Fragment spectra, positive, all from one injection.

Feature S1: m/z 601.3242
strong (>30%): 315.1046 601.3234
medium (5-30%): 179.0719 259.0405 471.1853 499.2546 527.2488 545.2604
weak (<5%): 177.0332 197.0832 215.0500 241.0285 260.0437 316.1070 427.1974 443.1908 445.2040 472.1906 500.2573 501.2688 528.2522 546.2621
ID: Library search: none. Formula candidates: C30H49O12+ (score 0.17, explains 98%). Precursor loses C4H8 to 545.2604. Observed at 8.2 min.

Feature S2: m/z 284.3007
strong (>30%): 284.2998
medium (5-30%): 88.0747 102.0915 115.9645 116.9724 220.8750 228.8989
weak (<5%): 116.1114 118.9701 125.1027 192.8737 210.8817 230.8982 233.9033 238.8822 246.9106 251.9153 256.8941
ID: Likely inorganic or metal-containing ion. Observed at 8.5 min.

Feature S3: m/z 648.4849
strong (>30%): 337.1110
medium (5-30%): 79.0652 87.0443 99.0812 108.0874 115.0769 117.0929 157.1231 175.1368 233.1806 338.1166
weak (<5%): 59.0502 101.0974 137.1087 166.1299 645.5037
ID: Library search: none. No confident formula. Small ions: 117.0929 C6H13O2+, 87.0443 C4H7O2+. Observed at 8.8 min.

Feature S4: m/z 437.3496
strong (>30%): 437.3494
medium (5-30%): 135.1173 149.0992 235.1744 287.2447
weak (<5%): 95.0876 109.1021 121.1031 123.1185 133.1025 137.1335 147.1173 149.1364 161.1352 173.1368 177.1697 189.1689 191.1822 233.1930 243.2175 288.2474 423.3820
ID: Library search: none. No confident formula. Small ions: 137.1335 C10H17+, 123.1185 C9H15+, 121.1031 C9H13+, 109.1021 C8H13+, 95.0876 C7H11+. Observed at 8.9 min.

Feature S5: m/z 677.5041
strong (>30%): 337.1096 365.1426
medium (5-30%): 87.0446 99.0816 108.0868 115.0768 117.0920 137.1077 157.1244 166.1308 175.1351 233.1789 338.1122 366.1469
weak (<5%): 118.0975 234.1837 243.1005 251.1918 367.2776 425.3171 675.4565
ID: Best ion formula, uncertain: C37H70N2NaO7+. A better scan would help confirm this. Observed at 9.0 min.

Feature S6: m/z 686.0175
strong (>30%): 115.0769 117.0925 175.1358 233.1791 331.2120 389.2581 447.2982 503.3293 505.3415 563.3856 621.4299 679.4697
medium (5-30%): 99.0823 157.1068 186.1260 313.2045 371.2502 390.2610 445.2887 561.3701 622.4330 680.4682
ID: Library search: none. No confident formula. Small ions: 99.0823 C6H11O+. Observed at 9.0 min.

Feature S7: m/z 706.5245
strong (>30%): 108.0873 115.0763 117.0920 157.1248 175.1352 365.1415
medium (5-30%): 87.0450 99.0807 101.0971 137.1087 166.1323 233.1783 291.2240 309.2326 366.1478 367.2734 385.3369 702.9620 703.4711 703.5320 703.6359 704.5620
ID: Best ion formula, uncertain: C41H73NO6P+. Another ion of the same compound would help confirm this. Observed at 9.2 min.

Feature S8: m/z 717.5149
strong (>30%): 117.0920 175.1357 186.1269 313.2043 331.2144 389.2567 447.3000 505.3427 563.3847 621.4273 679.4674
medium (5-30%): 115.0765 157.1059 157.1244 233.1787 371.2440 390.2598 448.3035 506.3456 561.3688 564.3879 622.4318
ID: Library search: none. No confident formula. Small ions: 157.1244 C9H17O2+. Observed at 9.2 min.

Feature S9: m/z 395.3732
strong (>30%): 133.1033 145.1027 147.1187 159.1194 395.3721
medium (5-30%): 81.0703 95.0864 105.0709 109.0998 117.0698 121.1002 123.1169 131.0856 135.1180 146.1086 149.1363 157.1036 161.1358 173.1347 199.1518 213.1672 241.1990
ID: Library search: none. No confident formula. Small ions: 135.1180 C10H15+, 95.0864 C7H11+. Observed at 9.2 min.

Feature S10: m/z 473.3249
strong (>30%): 249.0722 305.1354 361.1997
medium (5-30%): 251.0497 306.1391 307.1130 362.2019 363.1779 363.1989 417.2608 418.2690 473.3218
weak (<5%): 361.1304 471.3393
ID: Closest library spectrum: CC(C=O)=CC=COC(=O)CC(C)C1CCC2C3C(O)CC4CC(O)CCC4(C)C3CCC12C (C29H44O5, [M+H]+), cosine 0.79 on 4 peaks; too weak to name it. No confident formula. Precursor loses C4H8 to 417.2608. Observed at 9.3 min.

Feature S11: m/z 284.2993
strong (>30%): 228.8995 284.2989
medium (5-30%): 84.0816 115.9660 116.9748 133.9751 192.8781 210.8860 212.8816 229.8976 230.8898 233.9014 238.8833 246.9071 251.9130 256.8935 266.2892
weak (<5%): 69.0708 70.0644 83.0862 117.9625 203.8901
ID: Likely inorganic or metal-containing ion. Observed at 9.3 min.

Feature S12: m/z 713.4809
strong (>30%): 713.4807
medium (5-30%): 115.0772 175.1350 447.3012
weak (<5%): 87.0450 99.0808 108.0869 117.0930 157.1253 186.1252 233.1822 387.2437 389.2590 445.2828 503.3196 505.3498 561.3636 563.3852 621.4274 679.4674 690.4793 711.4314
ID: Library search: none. No confident formula. Small ions: 117.0930 C6H13O2+, 115.0772 C6H11O2+, 87.0450 C4H7O2+. Observed at 9.3 min.

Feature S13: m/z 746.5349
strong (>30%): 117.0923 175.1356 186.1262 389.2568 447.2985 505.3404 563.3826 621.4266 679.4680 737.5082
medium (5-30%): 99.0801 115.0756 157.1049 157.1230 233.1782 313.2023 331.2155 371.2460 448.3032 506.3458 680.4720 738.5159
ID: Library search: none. No confident formula. Observed at 9.4 min.

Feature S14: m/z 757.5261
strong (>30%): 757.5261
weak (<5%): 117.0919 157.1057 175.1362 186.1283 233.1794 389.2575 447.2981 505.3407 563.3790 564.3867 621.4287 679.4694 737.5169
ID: Best ion formula, uncertain: C42H75N2NaO6P+. Another ion of the same compound would help confirm this. Observed at 9.4 min.

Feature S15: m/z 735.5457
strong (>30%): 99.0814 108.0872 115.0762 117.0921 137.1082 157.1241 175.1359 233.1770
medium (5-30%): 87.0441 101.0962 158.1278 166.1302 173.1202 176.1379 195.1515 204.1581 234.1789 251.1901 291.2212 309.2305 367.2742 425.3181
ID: Best ion formula, uncertain: C42H76N2O6P+. A better scan would help confirm this. Observed at 9.4 min.

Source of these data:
Species: Homo sapiens
Instrument: maXis
Preparation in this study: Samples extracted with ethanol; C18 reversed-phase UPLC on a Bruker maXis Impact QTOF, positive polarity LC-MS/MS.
This injection: clinical group: healthy late preterm infant; material: skin swab; method: C18 RP-UPLC maXis Impact positive mode
Accession: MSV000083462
